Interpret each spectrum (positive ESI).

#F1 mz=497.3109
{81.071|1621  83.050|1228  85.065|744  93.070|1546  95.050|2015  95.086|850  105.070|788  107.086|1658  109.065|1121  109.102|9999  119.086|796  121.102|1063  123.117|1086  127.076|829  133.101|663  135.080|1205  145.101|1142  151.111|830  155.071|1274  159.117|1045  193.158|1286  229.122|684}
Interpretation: Likely formula C27H44O8 ([M+H]+, ion C27H45O8+). Confidence 0.85. Observed at 575 s.
Assigned peaks: m/z 81.071 C6H9+; m/z 83.050 C5H7O+; m/z 85.065 C5H9O+; m/z 93.070 C7H9+; m/z 95.050 C6H7O+; m/z 95.086 C7H11+; m/z 105.070 C8H9+; m/z 107.086 C8H11+; m/z 109.065 C7H9O+; m/z 109.102 C8H13+; m/z 119.086 C9H11+; m/z 121.102 C9H13+; m/z 123.117 C9H15+; m/z 127.076 C7H11O2+; m/z 133.101 C10H13+; m/z 135.080 C9H11O+; m/z 145.101 C11H13+; m/z 151.111 C10H15O+; m/z 155.071 C8H11O3+; m/z 159.117 C12H15+; m/z 193.158 C13H21O+

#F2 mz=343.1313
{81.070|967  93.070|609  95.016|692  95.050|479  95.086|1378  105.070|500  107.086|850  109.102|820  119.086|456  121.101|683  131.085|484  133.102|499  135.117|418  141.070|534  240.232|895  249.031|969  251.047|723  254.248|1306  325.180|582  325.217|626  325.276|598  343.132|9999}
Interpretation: By mass alone: 141.070 C11H9+, 135.117 C10H15+, 133.102 C10H13+, 131.085 C10H11+, 121.101 C9H13+, 119.086 C9H11+, 109.102 C8H13+, 107.086 C8H11+, 105.070 C8H9+, 95.086 C7H11+, 95.050 C6H7O+, 93.070 C7H9+, 81.070 C6H9+. Formula: undetermined. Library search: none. Observed at 575 s.

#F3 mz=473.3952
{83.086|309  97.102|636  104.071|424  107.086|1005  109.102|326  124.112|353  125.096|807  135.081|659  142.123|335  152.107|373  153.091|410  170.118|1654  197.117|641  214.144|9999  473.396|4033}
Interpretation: Candidate ion formulas, none certain: C26H53N2O5+ (92% of fragment height). Assuming C26H53N2O5+: assigned ions: 214.144 C11H20NO3+, 197.117 C11H17O3+, 170.118 C9H16NO2+, 153.091 C9H13O2+, 135.081 C9H11O+, 125.096 C8H13O+, 107.086 C8H11+, 104.071 C4H10NO2+, 97.102 C7H13+. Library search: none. Observed at 576 s.

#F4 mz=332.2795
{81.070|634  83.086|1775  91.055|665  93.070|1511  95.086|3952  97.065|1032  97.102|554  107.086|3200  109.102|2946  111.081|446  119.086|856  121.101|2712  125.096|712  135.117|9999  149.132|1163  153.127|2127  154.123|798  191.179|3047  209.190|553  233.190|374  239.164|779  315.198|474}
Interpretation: Likely formula C18H34O4 ([M+NH4]+, ion C18H38NO4+). Confidence 0.88. Observed at 576 s.
Chance of each structure for C18H34O4 [M+NH4]+: CC(C)CC(C)(C#CC(C)(CC(C)C)OCCO)OCCO: 29%; other: 71%
Assigned peaks: m/z 81.070 C6H9+; m/z 83.086 C6H11+; m/z 91.055 C7H7+; m/z 93.070 C7H9+; m/z 95.086 C7H11+; m/z 97.065 C6H9O+; m/z 97.102 C7H13+; m/z 107.086 C8H11+; m/z 109.102 C8H13+; m/z 111.081 C7H11O+; m/z 119.086 C9H11+; m/z 121.101 C9H13+; m/z 125.096 C8H13O+; m/z 135.117 C10H15+; m/z 149.132 C11H17+; m/z 153.127 C10H17O+; m/z 154.123 C9H16NO+

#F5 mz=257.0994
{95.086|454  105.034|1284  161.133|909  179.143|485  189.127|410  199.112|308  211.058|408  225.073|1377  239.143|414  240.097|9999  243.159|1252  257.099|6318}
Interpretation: Likely formula C16H16OS ([M+H]+, ion C16H17OS+). Confidence 0.86. Observed at 577 s.
Chance of each structure for C16H16OS [M+H]+: 3-ethyl-8-methyl-6H-benzo[c]thiochromene 5-oxide, CCc1ccc2c(c1)S(=O)Cc1cc(C)ccc1-2: 4%; 2,9,9-trimethylthioxanthene 10-oxide, Cc1ccc2c(c1)C(C)(C)c1ccccc1S2=O: 3%; CCc1ccc2c(c1)S(=O)c1cc(CC)ccc1-2 (in silico): 3%; other: 90%
Assigned peaks: m/z 95.086 C7H11+; m/z 105.034 C7H5O+; m/z 211.058 C14H11S+; m/z 225.073 C15H13S+; m/z 240.097 C16H16S+•; m/z 257.099 precursor

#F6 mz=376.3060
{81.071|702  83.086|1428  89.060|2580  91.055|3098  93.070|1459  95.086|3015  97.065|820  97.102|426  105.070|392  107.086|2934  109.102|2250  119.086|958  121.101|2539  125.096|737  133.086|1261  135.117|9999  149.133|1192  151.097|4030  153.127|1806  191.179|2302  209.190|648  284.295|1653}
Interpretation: Likely formula C20H38O5 ([M+NH4]+, ion C20H42NO5+). Confidence 0.89. Observed at 578 s.
Assigned peaks: m/z 81.071 C6H9+; m/z 83.086 C6H11+; m/z 91.055 C7H7+; m/z 93.070 C7H9+; m/z 95.086 C7H11+; m/z 97.065 C6H9O+; m/z 97.102 C7H13+; m/z 107.086 C8H11+; m/z 109.102 C8H13+; m/z 119.086 C9H11+; m/z 121.101 C9H13+; m/z 125.096 C8H13O+; m/z 135.117 C10H15+; m/z 149.133 C11H17+; m/z 151.097 C6H15O4+; m/z 153.127 C10H17O+; m/z 191.179 C14H23+

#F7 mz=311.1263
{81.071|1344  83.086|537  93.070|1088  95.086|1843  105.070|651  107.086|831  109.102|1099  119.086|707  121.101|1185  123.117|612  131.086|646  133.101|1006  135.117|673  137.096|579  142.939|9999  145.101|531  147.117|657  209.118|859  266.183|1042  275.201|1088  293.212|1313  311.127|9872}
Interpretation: By mass alone: 147.117 C11H15+, 145.101 C11H13+, 137.096 C9H13O+, 135.117 C10H15+, 133.101 C10H13+, 131.086 C10H11+, 123.117 C9H15+, 121.101 C9H13+, 119.086 C9H11+, 109.102 C8H13+, 107.086 C8H11+, 105.070 C8H9+, 95.086 C7H11+, 93.070 C7H9+, 83.086 C6H11+, 81.071 C6H9+. Formula: undetermined. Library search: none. Observed at 580 s.

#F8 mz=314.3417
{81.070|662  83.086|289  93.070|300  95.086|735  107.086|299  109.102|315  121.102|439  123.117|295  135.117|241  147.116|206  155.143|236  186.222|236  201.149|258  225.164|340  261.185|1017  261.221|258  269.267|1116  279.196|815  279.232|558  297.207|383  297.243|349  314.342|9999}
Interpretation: Ion formula C20H44NO+; adduct and structure open. This scan alone may not settle the call. Observed at 585 s.

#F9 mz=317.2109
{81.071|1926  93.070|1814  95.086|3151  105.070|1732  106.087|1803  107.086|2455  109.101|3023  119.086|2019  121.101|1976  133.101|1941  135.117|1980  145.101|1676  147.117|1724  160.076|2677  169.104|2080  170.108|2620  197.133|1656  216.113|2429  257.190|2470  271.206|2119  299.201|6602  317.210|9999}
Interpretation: Neutral losses: H2O to 299.201, CH2O2 to 271.206, C2H4O2 to 257.190. By mass alone: 147.117 C11H15+, 145.101 C11H13+, 135.117 C10H15+, 133.101 C10H13+, 121.101 C9H13+, 119.086 C9H11+, 109.101 C8H13+, 107.086 C8H11+, 106.087 C4H12NO2+, 105.070 C8H9+, 95.086 C7H11+, 93.070 C7H9+, 81.071 C6H9+. Formula: undetermined. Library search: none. Observed at 586 s.

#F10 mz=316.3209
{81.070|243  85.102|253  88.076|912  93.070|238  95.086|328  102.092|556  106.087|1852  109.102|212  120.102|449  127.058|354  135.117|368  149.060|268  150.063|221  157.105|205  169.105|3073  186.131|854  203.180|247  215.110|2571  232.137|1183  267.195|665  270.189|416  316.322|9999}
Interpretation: Ion formula C19H42NO2+; adduct and structure open. Observed at 587 s.

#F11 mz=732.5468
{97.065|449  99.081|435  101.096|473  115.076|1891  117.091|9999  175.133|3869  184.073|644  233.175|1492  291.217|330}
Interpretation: [M+NH4]+ of C36H74O13, probably PPG (12), CC(O)COC(C)COC(C)COC(C)COC(C)COC(C)COC(C)COC(C)COC(C)COC(C)COC(C)COC(C)CO. Confidence 0.89. Observed at 588 s.
Chance of each structure for C36H74O13 [M+NH4]+: PPG (12), CC(O)COC(C)COC(C)COC(C)COC(C)COC(C)COC(C)COC(C)COC(C)COC(C)COC(C)COC(C)CO: 89%; other: 11%
Assigned peaks: m/z 97.065 C6H9O+; m/z 99.081 C6H11O+; m/z 101.096 C6H13O+; m/z 115.076 C6H11O2+; m/z 117.091 C6H13O2+; m/z 175.133 C9H19O3+; m/z 233.175 C12H25O4+

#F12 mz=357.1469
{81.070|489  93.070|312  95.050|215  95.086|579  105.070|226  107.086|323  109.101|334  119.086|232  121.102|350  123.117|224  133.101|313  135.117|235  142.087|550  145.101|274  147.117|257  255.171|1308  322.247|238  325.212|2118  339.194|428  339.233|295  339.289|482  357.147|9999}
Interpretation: By mass alone: 147.117 C11H15+, 142.087 C7H12NO2+, 135.117 C10H15+, 133.101 C10H13+, 123.117 C9H15+, 121.102 C9H13+, 119.086 C9H11+, 109.101 C8H13+, 107.086 C8H11+, 105.070 C8H9+, 95.086 C7H11+, 95.050 C6H7O+, 93.070 C7H9+, 81.070 C6H9+. Formula: undetermined. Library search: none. Observed at 588 s.

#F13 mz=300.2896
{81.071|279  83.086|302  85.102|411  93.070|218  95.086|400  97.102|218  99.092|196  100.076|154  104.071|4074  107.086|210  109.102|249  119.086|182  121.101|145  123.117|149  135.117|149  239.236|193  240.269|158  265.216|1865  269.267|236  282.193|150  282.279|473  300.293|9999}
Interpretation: By mass alone: 104.071 C4H10NO2+, 97.102 C7H13+, 95.086 C7H11+, 93.070 C7H9+, 85.102 C6H13+, 83.086 C6H11+, 81.071 C6H9+. Formula: undetermined. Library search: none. Observed at 589 s.

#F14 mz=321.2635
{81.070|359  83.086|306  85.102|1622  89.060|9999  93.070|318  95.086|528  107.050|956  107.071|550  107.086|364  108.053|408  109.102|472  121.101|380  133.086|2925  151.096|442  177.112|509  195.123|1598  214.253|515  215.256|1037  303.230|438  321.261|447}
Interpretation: [M+H]+ of C17H36O5; a weak lead is 2-[2-[2-(2-nonoxyethoxy)ethoxy]ethoxy]ethanol, CCCCCCCCCOCCOCCOCCOCCO or something close to it. Confidence 0.50. Observed at 593 s.
Chance of each structure for C17H36O5 [M+H]+: 2-[2-[2-(2-nonoxyethoxy)ethoxy]ethoxy]ethanol, CCCCCCCCCOCCOCCOCCOCCO: 20%; other: 80%
Assigned peaks: m/z 85.102 C6H13+; m/z 95.086 C7H11+; m/z 107.050 C7H7O+; m/z 107.071 C4H11O3+; m/z 109.102 C8H13+; m/z 151.096 C6H15O4+; m/z 195.123 C8H19O5+; m/z 321.261 precursor

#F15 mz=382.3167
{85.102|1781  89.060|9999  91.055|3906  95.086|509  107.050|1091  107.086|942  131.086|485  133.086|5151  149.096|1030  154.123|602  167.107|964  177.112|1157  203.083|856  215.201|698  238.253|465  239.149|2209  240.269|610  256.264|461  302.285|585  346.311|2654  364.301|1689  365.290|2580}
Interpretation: Likely formula C19H40O6 ([M+NH4]+, ion C19H44NO6+). This scan alone may not settle the call. Confidence 0.75. Observed at 598 s.
Assigned peaks: m/z 85.102 C6H13+; m/z 89.060 C4H9O2+; m/z 91.055 C7H7+; m/z 95.086 C7H11+; m/z 107.050 C7H7O+; m/z 107.086 C8H11+; m/z 131.086 C10H11+; m/z 133.086 C6H13O3+; m/z 149.096 C10H13O+; m/z 154.123 C9H16NO+; m/z 167.107 C10H15O2+; m/z 177.112 C8H17O4+; m/z 239.149 C10H23O6+; m/z 240.269 C16H34N+; m/z 256.264 C16H34NO+; m/z 365.290 C19H41O6+

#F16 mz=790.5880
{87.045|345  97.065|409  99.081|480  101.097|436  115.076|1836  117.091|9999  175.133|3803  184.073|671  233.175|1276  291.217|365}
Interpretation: [M+NH4]+ of C39H80O14, probably CC(O)COC(C)COC(C)COC(C)COC(C)COC(C)COC(C)COC(C)COC(C)COC(C)COC(C)COC(C)COC(C)CO. Confidence 0.76. Observed at 601 s.
Chance of each structure for C39H80O14 [M+NH4]+: CC(O)COC(C)COC(C)COC(C)COC(C)COC(C)COC(C)COC(C)COC(C)COC(C)COC(C)COC(C)COC(C)CO: 76%; other: 24%
Assigned peaks: m/z 97.065 C6H9O+; m/z 99.081 C6H11O+; m/z 101.097 C6H13O+; m/z 115.076 C6H11O2+; m/z 117.091 C6H13O2+; m/z 175.133 C9H19O3+; m/z 233.175 C12H25O4+

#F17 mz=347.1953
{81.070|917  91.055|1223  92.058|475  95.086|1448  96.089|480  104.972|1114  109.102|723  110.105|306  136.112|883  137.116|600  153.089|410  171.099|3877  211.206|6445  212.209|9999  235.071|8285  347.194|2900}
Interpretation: Best ion formula, uncertain: C15H33NaO5P+. This scan alone may not settle the call. Confidence 0.76. Observed at 602 s.
Assigned peaks: m/z 81.070 C6H9+; m/z 91.055 C7H7+; m/z 95.086 C7H11+; m/z 104.972 H3NaO3P+; m/z 109.102 C8H13+; m/z 153.089 C7H14NaO2+; m/z 211.206 C14H27O+; m/z 235.071 C7H17NaO5P+; m/z 347.194 precursor

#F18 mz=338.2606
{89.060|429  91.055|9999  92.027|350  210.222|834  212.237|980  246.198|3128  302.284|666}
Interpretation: By mass alone: 91.055 C7H7+. Commonly read as 91.055 (benzyl or tropylium), though other structures fit. Candidate ion formulas, none certain: C21H37ClN+ (83% of fragment height). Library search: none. Observed at 602 s.

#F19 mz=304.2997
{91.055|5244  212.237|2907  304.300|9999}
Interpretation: Benzododecinium, CCCCCCCCCCCC[N+](C)(C)Cc1ccccc1 or a close isomer (C21H38N, [M]+). Likely class: Benzene and substituted derivatives. Confidence 0.97. Observed at 605 s.
Chance of each structure for C21H38N [M]+: Benzododecinium, CCCCCCCCCCCC[N+](C)(C)Cc1ccccc1: 97%; other: 3%
Assigned peaks: m/z 91.055 C7H7+; m/z 212.237 C14H30N+; m/z 304.300 precursor

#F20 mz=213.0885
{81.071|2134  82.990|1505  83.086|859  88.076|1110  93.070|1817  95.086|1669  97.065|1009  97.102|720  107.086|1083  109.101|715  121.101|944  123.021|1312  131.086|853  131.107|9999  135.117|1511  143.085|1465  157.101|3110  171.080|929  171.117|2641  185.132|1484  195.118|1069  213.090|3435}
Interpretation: By mass alone: 131.107 C7H15O2+, 131.086 C10H11+, 121.101 C9H13+, 109.101 C8H13+, 107.086 C8H11+, 97.065 C6H9O+, 95.086 C7H11+, 93.070 C7H9+, 88.076 C4H10NO+, 83.086 C6H11+, 81.071 C6H9+. Formula: undetermined. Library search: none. Observed at 605 s.

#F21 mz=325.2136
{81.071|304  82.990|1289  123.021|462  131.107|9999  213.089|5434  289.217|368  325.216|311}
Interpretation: Best ion formula, uncertain: C15H34O5P+. Confidence 0.78. Observed at 606 s.
Assigned peaks: m/z 82.990 H4O3P+; m/z 123.021 C3H8O3P+; m/z 131.107 C7H15O2+; m/z 213.089 C7H18O5P+; m/z 325.216 precursor

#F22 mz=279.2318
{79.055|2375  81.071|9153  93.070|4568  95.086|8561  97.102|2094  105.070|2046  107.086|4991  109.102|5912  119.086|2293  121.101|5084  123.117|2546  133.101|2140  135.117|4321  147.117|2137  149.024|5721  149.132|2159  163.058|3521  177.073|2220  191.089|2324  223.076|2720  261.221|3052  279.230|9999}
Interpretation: Neutral losses: H2O to 261.221. Candidate ion formulas, none certain: C18H31O2+ (77% of fragment height). Assuming C18H31O2+: assigned ions: 261.221 C18H29O+, 149.132 C11H17+, 147.117 C11H15+, 135.117 C10H15+, 133.101 C10H13+, 123.117 C9H15+, 121.101 C9H13+, 119.086 C9H11+, 109.102 C8H13+, 107.086 C8H11+, 105.070 C8H9+, 97.102 C7H13+, 95.086 C7H11+, 93.070 C7H9+, 81.071 C6H9+, 79.055 C6H7+. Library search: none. Observed at 606 s.

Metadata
Source given for the study: environmental samples
Acquired on: Q Exactive
Preparation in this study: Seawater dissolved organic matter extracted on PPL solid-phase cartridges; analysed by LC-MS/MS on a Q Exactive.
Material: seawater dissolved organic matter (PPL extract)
Setting: coastal survey (MBHUI)
Extract: PPL solid phase extraction
Study: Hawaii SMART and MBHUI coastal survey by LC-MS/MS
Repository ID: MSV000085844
